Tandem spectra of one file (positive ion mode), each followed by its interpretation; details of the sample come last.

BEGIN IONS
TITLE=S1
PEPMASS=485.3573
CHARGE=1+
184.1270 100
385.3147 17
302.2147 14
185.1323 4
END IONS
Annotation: The ion is C26H49N2O6+. This scan alone may not settle the call. Some main peaks are unassigned, so the spectrum may be mixed. RT = 3.5 min

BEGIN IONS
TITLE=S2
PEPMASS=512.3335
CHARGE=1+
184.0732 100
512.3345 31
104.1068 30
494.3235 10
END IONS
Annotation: Tentatively the lipid LPC 16:0;O (C24H50NO8P, [M+H]+). Estimated probability 0.99. RT = 3.5 min.
Peak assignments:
- 104.1068: C5H14NO+
- 184.0732: C5H15NO4P+
- 494.3235: C24H49NO7P+ (H2O lost)
- 512.3345: C24H51NO8P+ precursor

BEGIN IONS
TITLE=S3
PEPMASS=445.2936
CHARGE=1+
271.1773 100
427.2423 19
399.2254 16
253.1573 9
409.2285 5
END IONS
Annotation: The ion is C27H41O5+. This scan alone may not settle the call. Some main peaks are unassigned, so the spectrum may be mixed. RT = 3.7 min

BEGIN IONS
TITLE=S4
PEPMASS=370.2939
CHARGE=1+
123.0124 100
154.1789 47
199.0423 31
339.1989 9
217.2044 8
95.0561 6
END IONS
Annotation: Ion formula probably C21H40NO4+. This scan alone may not settle the call. Some main peaks are unassigned, so the spectrum may be mixed. RT = 3.8 min

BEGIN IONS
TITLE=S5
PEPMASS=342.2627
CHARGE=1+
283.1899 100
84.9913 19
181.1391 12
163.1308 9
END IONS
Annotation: Ion formula probably C19H36NO4+. Estimated probability 0.85. RT = 3.8 min.
Peak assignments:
- 84.9913: C3HO3+
- 283.1899: C16H27O4+ (C3H9N lost)

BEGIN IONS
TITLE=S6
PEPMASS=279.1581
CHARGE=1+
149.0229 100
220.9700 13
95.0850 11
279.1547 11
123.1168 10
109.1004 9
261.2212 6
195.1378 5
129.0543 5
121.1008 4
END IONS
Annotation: Ion C16H23O4+, likely [M+H]+ of C16H22O4; structure open. Class: Benzene and substituted derivatives. Estimated probability 0.89. RT = 3.8 min.
Peak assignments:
- 95.0850: C7H11+ (C9H12O4 lost)
- 109.1004: C8H13+ (C8H10O4 lost)
- 121.1008: C9H13+ (C7H10O4 lost)
- 123.1168: C9H15+ (C7H8O4 lost)
- 129.0543: C6H9O3+ (C10H14O lost)
- 149.0229: C8H5O3+ (C8H18O lost)
- 195.1378: C12H19O2+ (C4H4O2 lost)
Ranked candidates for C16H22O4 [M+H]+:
- Dibutyl phthalate, CCCCOC(=O)c1ccccc1C(=O)OCCCC, p=0.09
- Diisobutyl phthalate, CC(C)COC(=O)c1ccccc1C(=O)OCC(C)C, p=0.04
- Octyl hydrogen phthalate, CCCCCCCCOC(=O)c1ccccc1C(=O)O, p=0.04
- none of these, p=0.83

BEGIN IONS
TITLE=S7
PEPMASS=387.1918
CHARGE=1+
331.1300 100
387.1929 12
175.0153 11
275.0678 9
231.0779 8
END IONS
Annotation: Precursor loses C4H8 to 331.1300. Ranked ion formulas (unconfirmed): C19H32O6P+ 0.55; C24H28NaO3+ 0.09. Top candidate: [M+H]+ of C19H31O6P. Assuming C19H32O6P+: main product ions: 331.1300 C15H24O6P+, 275.0678 C11H16O6P+, 231.0779 C10H16O4P+, 175.0153 C6H8O4P+. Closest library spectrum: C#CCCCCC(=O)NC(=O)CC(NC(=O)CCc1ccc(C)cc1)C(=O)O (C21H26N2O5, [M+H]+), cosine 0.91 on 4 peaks; too weak to name it. RT = 4.0 min

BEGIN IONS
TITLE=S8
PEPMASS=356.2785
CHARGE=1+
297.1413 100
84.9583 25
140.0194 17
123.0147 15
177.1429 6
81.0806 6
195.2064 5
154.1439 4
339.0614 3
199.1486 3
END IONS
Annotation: The ion is C20H38NO4+. This scan alone may not settle the call. Some main peaks are unassigned, so the spectrum may be mixed. RT = 4.1 min

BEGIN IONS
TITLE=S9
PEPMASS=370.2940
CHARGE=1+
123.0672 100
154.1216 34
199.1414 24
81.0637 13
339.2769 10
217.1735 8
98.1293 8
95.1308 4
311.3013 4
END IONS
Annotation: Ion formula probably C21H40NO4+. Estimated probability 0.66. RT = 4.1 min.
Peak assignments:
- 123.0672: C7H9NO+•
- 154.1216: C9H16NO+

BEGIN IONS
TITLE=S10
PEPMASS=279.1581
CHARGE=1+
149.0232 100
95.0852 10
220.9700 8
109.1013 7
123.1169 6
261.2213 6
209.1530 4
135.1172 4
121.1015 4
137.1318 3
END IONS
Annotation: Ion C16H23O4+, likely [M+H]+ of C16H22O4; structure open. Class: Benzene and substituted derivatives. Estimated probability 0.92. RT = 4.2 min.
Peak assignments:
- 95.0852: C7H11+ (C9H12O4 lost)
- 109.1013: C8H13+ (C8H10O4 lost)
- 123.1169: C9H15+ (C7H8O4 lost)
- 135.1172: C10H15+ (C6H8O4 lost)
- 149.0232: C8H5O3+ (C8H18O lost)
- 209.1530: C13H21O2+ (C3H2O2 lost)
Ranked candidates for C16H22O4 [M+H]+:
- Dibutyl phthalate, CCCCOC(=O)c1ccccc1C(=O)OCCCC, p=0.30
- Diisobutyl phthalate, CC(C)COC(=O)c1ccccc1C(=O)OCC(C)C, p=0.11
- MEHP, CCCCC(CC)COC(=O)c1ccccc1C(=O)O, p=0.08
- Octyl hydrogen phthalate, CCCCCCCCOC(=O)c1ccccc1C(=O)O, p=0.05
- none of these, p=0.46

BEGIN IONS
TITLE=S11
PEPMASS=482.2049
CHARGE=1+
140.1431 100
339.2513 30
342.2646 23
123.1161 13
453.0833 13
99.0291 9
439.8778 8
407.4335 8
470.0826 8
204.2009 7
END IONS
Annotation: Low-mass fragments fit 140.1431 C9H18N+, 123.1161 C9H15+. RT = 4.3 min

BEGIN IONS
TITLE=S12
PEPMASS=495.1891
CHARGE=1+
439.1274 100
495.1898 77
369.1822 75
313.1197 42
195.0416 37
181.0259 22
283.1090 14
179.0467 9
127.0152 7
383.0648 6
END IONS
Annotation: Precursor loses C4H8 to 439.1274. Ranked ion formulas (unconfirmed): C21H37O9P2+ 0.57. Top candidate: [M+H]+ of C21H36O9P2. Assuming C21H37O9P2+: peaks explained: 439.1274 C17H29O9P2+, 383.0648 C13H21O9P2+, 369.1822 C19H30O5P+, 313.1197 C15H22O5P+, 283.1090 C14H20O4P+, 195.0416 C6H12O5P+, 181.0259 C5H10O5P+, 179.0467 C6H12O4P+, 127.0152 C2H8O4P+. RT = 4.4 min

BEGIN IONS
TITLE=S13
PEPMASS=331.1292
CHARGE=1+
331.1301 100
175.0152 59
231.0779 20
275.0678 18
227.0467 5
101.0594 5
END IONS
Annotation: Ion formula probably C15H24O6P+. Estimated probability 0.50. RT = 4.4 min.
Peak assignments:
- 101.0594: C5H9O2+
- 175.0152: C6H8O4P+ (C9H16O2 lost)
- 227.0467: C10H12O4P+ (C5H12O2 lost)
- 231.0779: C10H16O4P+ (C5H8O2 lost)
- 275.0678: C11H16O6P+ (C4H8 lost)
- 331.1301: C15H24O6P+ precursor
Ranked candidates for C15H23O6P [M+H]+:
- CCCCOP(=O)(OCC1(CO)COC1)Oc1ccccc1 (in silico), p=0.15
- none of these, p=0.85

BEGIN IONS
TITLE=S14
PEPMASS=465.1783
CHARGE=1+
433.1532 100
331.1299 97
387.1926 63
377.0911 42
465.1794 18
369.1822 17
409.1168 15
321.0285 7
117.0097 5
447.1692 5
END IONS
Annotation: Precursor loses CH4O to 433.1532, C4H8 to 409.1168. Ranked ion formulas (unconfirmed): C20H35O8P2+ 0.63. Top candidate: [M+H]+ of C20H34O8P2. Assuming C20H35O8P2+: fragments: 447.1692 C20H33O7P2+, 433.1532 C19H31O7P2+, 409.1168 C16H27O8P2+, 377.0911 C15H23O7P2+, 369.1822 C19H30O5P+, 321.0285 C11H15O7P2+. RT = 4.4 min

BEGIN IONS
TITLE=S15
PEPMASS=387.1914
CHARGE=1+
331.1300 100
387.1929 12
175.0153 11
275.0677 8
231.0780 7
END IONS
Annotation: Ion formula probably C22H23N6O+. Possibly formed in the source. Estimated probability 0.65. RT = 4.6 min.
Peak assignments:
- 331.1300: C18H15N6O+ (C4H8 lost)
- 387.1929: C22H23N6O+ precursor

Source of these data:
Organism or sample type: Homo sapiens
Mass spectrometer: LTQ Velos ETD
Sample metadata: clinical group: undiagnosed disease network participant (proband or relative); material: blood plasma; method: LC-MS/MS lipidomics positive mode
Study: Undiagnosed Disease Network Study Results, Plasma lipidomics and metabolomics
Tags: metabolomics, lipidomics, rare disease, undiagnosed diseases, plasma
